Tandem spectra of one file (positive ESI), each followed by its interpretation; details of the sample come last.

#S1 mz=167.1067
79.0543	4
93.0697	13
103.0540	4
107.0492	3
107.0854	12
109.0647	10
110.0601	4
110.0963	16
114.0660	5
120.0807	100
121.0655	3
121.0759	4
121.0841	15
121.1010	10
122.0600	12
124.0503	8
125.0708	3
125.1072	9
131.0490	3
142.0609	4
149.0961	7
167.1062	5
Losses from the precursor: CH2O2 to 121.1010, C2H4O2 to 107.0854. Fragments with one fitting formula: 125.1072 C7H13N2+, 122.0600 C7H8NO+, 121.1010 C9H13+, 120.0807 C8H10N+, 110.0963 C7H12N+, 109.0647 C7H9O+, 107.0854 C8H11+, 93.0697 C7H9+. Commonly read as 120.0807 (phenylalanine immonium), though other structures fit. Retention time: 0.7 min.

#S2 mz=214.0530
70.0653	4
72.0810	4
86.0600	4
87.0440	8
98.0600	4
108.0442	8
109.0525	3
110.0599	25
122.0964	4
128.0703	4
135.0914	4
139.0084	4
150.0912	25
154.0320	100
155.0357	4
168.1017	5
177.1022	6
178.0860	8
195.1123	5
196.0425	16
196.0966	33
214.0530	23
Main product ions: 196.0425 C9H10NO2S+, 154.0320 C7H8NOS+, 150.0912 C9H12NO+, 110.0599 C6H8NO+, 108.0442 C6H6NO+, 87.0440 C4H7O2+. Ion C9H12NO3S+, likely [M+H]+ of C9H11NO3S; structure open. Retention time: 0.9 min.

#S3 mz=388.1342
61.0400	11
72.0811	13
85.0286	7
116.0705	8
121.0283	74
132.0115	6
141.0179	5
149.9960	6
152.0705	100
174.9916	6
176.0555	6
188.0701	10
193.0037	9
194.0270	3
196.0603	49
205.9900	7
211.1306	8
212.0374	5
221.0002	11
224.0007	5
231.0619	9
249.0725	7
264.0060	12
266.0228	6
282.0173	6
Main product ions: 231.0619 C8H11N2O6+, 196.0603 C9H10NO4+, 188.0701 C11H10NO2+, 152.0705 C8H10NO2+, 121.0283 C7H5O2+, 72.0811 C4H10N+. Tentative composition C15H22N3O9+. Retention time: 1.0 min.

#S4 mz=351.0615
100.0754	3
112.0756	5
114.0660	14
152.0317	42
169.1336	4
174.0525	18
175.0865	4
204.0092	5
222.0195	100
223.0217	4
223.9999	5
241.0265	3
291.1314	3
Tentative formulas, best first: C10H17N4O6P2+, score 0.10. Losses from the precursor: C5H7NO3 to 222.0195. Fragments with one fitting formula: 114.0660 C4H8N3O+. Retention time: 0.7 min.

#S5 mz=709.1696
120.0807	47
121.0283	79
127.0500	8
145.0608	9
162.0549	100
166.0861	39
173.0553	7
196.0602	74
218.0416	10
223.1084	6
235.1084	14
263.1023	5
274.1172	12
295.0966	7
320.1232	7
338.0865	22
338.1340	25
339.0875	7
Fragments with one fitting formula: 173.0553 C6H9N2O4+, 145.0608 C5H9N2O3+, 127.0500 C5H7N2O2+, 120.0807 C8H10N+. Commonly read as 120.0807 (phenylalanine immonium), though other structures fit. Retention time: 0.9 min.

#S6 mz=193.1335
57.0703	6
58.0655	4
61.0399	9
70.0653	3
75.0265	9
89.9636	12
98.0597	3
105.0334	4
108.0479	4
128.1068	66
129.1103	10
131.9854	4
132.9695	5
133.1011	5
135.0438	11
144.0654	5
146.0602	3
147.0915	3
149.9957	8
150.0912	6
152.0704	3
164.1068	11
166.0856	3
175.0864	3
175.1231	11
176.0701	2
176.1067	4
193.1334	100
Fragments: 175.1231 C11H15N2+, 164.1068 C10H14NO+, 128.1068 C7H14NO+, 57.0703 C4H9+. Ion C11H17N2O+, likely [M+H]+ of C11H16N2O; structure open. Retention time: 0.9 min.

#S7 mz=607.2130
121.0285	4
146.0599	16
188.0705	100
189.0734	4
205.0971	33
Tentative formulas, best first: C28H35N2O13+, score 0.28. Retention time: 1.0 min.

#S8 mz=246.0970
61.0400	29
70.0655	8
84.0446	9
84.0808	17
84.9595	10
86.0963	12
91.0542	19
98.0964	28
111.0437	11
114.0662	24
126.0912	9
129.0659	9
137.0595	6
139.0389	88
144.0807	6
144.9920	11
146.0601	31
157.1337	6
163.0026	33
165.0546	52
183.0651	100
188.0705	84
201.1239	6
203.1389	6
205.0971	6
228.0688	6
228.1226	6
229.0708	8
Fragment formulas: 183.0651 C9H11O4+, 165.0546 C9H9O3+, 146.0601 C9H8NO+, 139.0389 C7H7O3+, 98.0964 C6H12N+, 91.0542 C7H7+. Tentative composition C10H16NO6+. Retention time: 0.9 min.

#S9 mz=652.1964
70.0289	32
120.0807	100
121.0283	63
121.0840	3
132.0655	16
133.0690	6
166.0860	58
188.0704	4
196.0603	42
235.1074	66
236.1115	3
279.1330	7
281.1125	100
Tentative formulas, best first: C28H34N3O15+, score 0.18; C21H39N3O18P+, score 0.11. Fragments with one fitting formula: 132.0655 C5H10NO3+, 120.0807 C8H10N+, 70.0289 C3H4NO+. Commonly read as 120.0807 (phenylalanine immonium), though other structures fit. Retention time: 0.8 min.

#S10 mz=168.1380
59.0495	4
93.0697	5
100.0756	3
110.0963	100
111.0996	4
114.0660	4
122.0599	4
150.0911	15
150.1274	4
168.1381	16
Fragments: 110.0963 C7H12N+, 93.0697 C7H9+. Ion C10H18NO+, likely [M+H]+ of C10H17NO; structure open. Retention time: 0.8 min.

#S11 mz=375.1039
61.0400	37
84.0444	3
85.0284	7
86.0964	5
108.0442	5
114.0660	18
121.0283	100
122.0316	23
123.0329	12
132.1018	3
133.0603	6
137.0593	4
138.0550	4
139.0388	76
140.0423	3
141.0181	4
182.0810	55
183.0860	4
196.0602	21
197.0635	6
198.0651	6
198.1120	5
Tentative formulas, best first: C15H15N6O6+, score 0.32. Fragments with one fitting formula: 114.0660 C4H8N3O+, 85.0284 C4H5O2+. Retention time: 0.8 min.

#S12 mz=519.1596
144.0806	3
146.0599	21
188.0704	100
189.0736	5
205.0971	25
Main product ions: 205.0971 C11H13N2O2+, 188.0704 C11H10NO2+, 146.0599 C9H8NO+. Tentative composition C24H27N2O11+. Retention time: 0.9 min.

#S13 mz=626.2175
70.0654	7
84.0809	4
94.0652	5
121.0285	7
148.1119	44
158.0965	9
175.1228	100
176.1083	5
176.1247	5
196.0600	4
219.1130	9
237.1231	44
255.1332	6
Fragments with one fitting formula: 158.0965 C11H12N+, 148.1119 C10H14N+, 94.0652 C6H8N+, 70.0654 C4H8N+. Retention time: 0.7 min.

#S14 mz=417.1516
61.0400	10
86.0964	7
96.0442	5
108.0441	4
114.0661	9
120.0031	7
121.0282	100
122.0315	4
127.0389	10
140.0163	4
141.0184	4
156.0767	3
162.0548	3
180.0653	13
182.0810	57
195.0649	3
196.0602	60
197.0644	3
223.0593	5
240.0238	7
Tentative formulas, best first: C18H21N6O6+, score 0.24. Fragments with one fitting formula: 127.0389 C6H7O3+, 114.0661 C4H8N3O+, 86.0964 C5H12N+. Retention time: 0.8 min.

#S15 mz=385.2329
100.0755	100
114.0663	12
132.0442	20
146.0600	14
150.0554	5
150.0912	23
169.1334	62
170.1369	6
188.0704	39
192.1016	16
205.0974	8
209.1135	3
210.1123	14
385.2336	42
Fragments with one fitting formula: 150.0912 C9H12NO+, 100.0755 C5H10NO+. Retention time: 0.9 min.

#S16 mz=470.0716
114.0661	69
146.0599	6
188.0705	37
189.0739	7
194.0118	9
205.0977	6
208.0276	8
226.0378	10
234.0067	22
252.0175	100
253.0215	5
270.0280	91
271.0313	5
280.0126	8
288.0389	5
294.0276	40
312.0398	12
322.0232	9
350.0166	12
Tentative formulas, best first: C15H16N7O9S+, score 0.33. Fragments with one fitting formula: 114.0661 C4H8N3O+. Retention time: 0.8 min.

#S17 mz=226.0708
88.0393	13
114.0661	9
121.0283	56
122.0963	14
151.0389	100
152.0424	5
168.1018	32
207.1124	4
Fragments: 151.0389 C8H7O3+, 121.0283 C7H5O2+, 88.0393 C3H6NO2+. Ion C10H12NO5+, likely [M+H]+ of C10H11NO5; structure open. Class: Carboxylic acids and derivatives. Retention time: 0.8 min.
Possible structures for C10H11NO5 [M+H]+ (probability): 3-Methoxy-4-hydroxyhippuric acid, COc1cc(C(=O)NCC(=O)O)ccc1O (15%) | COc1ccc(C(=O)NCC(=O)O)cc1O (5%) | COc1c(O)cccc1C(=O)NCC(=O)O (in silico) (3%) | not listed (77%)

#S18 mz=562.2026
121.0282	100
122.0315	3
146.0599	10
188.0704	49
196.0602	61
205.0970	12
Tentative formulas, best first: C26H32N3O11+, score 0.18. Retention time: 0.8 min.

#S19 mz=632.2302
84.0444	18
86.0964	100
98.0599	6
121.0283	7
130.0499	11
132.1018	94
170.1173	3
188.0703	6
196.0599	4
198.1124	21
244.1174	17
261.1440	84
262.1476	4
Fragments with one fitting formula: 132.1018 C6H14NO2+, 130.0499 C5H8NO3+, 98.0599 C5H8NO+, 86.0964 C5H12N+, 84.0444 C4H6NO+. Commonly read as 86.0964 (leucine or isoleucine immonium), 84.0444 (glutamate or glutamine fragment), though other structures fit. Retention time: 0.8 min.

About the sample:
Source: Homo sapiens
Acquired on: Q Exactive
Run details: clinical group: type 1 diabetes, overweight; method: C18 RP-UHPLC, positive mode, Q Exactive; material: urine
Dataset: IIN - Seed Urine Data
